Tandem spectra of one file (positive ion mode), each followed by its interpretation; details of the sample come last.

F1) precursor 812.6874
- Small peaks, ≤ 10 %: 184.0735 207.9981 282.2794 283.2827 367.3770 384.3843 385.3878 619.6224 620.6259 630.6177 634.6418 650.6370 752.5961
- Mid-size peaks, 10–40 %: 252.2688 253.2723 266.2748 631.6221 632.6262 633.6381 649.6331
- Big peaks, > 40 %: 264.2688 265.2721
Ion formula probably C48H92NO8+. What was isolated is the M+2 isotope of that ion. It comes off at 3767 s.

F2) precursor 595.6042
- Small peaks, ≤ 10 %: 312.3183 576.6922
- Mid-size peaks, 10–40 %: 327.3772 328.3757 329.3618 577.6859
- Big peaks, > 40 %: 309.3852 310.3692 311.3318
Ion formula probably C38H77N2O2+. What was isolated is the M+2 isotope of that ion. It comes off at 3769 s.

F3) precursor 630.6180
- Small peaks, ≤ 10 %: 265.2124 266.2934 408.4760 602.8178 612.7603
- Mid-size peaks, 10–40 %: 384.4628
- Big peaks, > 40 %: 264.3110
The ion is C42H80NO2+. A better scan would help confirm this. Some main peaks are unassigned, so the spectrum may be mixed. It comes off at 3772 s.

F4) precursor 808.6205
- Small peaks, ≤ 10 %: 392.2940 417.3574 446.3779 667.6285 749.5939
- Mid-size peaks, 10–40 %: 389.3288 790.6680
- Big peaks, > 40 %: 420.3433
Ion formula probably C47H87NO7P+. A better scan would help confirm this. It comes off at 3775 s.

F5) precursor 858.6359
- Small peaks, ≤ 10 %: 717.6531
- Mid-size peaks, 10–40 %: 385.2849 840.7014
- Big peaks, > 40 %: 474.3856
The ion is C51H89NO7P+. Likely class: Glycerophospholipids. A better scan would help confirm this. Confidence 0.96. It comes off at 3777 s.
Peak assignments: 385.2849 = C22H42O3P+

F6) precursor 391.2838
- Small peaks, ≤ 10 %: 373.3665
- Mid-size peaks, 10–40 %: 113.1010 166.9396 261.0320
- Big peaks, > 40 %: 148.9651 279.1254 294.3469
Ion formula probably C24H39O4+. A better scan would help confirm this. Some main peaks are unassigned, so the spectrum may be mixed. It comes off at 3780 s.

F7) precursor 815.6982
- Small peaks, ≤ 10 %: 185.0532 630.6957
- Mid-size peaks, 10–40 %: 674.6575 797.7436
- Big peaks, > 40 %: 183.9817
Ion formula probably C47H96N2O6P+. Some main peaks are unassigned, so the spectrum may be mixed. It comes off at 3783 s.

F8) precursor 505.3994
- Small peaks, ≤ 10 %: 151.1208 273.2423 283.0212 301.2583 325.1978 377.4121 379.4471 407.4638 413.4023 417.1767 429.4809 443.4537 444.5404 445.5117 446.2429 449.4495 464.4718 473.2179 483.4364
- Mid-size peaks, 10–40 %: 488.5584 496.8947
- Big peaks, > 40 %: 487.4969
Ion formula probably C30H53N2O4+. A better scan would help confirm this. It comes off at 3790 s.

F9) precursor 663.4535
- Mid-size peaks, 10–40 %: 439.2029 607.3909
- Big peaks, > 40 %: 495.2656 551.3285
Likely Tris(2,4-di-tert-butylphenyl)phosphate, CC(C)(C)c1ccc(OP(=O)(Oc2ccc(C(C)(C)C)cc2C(C)(C)C)Oc2ccc(C(C)(C)C)cc2C(C)(C)C)c(C(C)(C)C)c1 or a close isomer (C42H63O4P, [M+H]+). Likely class: Organic phosphoric acids and derivatives. Confidence 0.75. It comes off at 3790 s.
Candidates for C42H63O4P [M+H]+, with the chance of each: 40% Tris(2,4-di-tert-butylphenyl)phosphate, CC(C)(C)c1ccc(OP(=O)(Oc2ccc(C(C)(C)C)cc2C(C)(C)C)Oc2ccc(C(C)(C)C)cc2C(C)(C)C)c(C(C)(C)C)c1 | 4% tris(3,5-ditert-butylphenyl) phosphate, CC(C)(C)c1cc(OP(=O)(Oc2cc(C(C)(C)C)cc(C(C)(C)C)c2)Oc2cc(C(C)(C)C)cc(C(C)(C)C)c2)cc(C(C)(C)C)c1 | 56% none of these
Peak assignments: 439.2029 = C26H32O4P+ | 495.2656 = C30H40O4P+ | 551.3285 = C34H48O4P+ | 607.3909 = C38H56O4P+ (C4H8 lost)

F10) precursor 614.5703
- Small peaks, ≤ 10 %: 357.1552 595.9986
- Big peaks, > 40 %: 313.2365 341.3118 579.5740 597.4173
The ion is C37H76NO5+. Some main peaks are unassigned, so the spectrum may be mixed. It comes off at 3796 s.

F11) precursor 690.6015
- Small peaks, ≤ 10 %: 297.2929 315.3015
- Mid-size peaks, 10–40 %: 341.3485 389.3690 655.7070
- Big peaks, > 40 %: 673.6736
The ion is C43H80NO5+. A better scan would help confirm this. Some main peaks are unassigned, so the spectrum may be mixed. It comes off at 3799 s.

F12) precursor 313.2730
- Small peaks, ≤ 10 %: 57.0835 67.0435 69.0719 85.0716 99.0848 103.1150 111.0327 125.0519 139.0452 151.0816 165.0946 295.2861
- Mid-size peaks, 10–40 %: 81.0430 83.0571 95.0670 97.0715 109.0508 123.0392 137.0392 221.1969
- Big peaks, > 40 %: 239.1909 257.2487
Ion formula probably C19H37O3+. It comes off at 3800 s.

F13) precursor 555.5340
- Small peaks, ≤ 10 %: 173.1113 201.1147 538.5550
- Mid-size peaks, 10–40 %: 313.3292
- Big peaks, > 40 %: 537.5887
Ion formula probably C35H71O4+. A better scan would help confirm this. Some main peaks are unassigned, so the spectrum may be mixed. It comes off at 3802 s.

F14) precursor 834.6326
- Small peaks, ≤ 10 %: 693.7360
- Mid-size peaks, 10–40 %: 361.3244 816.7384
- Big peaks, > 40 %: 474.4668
The ion is C49H89NO7P+. Likely class: Glycerophospholipids. A better scan would help confirm this. Confidence 0.90. It comes off at 3804 s.
Peak assignments: 474.4668 = C32H60NO+

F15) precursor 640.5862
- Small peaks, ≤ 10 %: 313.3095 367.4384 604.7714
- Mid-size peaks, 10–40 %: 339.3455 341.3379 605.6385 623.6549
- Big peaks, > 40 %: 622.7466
Ion formula probably C39H78NO5+. Some main peaks are unassigned, so the spectrum may be mixed. It comes off at 3807 s.

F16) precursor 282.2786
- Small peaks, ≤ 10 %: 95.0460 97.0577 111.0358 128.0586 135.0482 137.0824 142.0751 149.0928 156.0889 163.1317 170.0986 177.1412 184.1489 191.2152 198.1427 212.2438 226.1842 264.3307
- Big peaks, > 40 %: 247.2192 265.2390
Ion formula probably C18H36NO+. It comes off at 3809 s.

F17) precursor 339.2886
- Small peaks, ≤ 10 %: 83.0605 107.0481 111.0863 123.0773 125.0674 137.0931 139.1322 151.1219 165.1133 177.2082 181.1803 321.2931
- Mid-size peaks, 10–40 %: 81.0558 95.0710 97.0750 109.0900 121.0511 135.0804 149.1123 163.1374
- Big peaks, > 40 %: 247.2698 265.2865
The ion is C21H39O3+. A better scan would help confirm this. It comes off at 3813 s.

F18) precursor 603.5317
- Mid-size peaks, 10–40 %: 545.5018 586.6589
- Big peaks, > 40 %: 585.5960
Ion formula probably C39H71O4+. A better scan would help confirm this. It comes off at 3819 s.

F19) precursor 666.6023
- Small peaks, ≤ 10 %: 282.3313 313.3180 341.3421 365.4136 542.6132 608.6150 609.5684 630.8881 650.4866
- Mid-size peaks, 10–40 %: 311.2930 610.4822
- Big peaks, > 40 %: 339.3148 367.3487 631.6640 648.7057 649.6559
The ion is C41H80NO5+. A better scan would help confirm this. Some main peaks are unassigned, so the spectrum may be mixed. It comes off at 3822 s.

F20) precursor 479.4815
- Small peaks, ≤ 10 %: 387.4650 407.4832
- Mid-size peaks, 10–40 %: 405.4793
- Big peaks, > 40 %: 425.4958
Ion formula probably C32H63O2+. A better scan would help confirm this. Some main peaks are unassigned, so the spectrum may be mixed. It comes off at 3824 s.

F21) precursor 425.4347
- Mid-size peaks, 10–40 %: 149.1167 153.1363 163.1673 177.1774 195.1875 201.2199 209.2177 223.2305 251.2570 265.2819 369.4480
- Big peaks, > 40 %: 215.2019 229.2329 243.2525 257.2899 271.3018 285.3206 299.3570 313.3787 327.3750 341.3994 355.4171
Ion formula probably C28H57O2+. Some main peaks are unassigned, so the spectrum may be mixed. It comes off at 3827 s.

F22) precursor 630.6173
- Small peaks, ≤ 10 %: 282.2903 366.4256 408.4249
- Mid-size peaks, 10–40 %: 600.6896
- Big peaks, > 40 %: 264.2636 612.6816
The ion is C42H80NO2+. A better scan would help confirm this. Some main peaks are unassigned, so the spectrum may be mixed. It comes off at 3831 s.

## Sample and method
Organism or sample type: Homo sapiens
MS platform: LTQ Orbitrap Velos
Study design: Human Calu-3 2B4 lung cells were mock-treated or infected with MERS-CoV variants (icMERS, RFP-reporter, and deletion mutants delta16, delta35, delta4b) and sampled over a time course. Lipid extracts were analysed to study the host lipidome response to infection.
Run details: time: 3 hours; treatment: MERS-CoV expressing RFP infection; method: lipidomics, positive mode; material: Calu-3 2B4 cells
Project: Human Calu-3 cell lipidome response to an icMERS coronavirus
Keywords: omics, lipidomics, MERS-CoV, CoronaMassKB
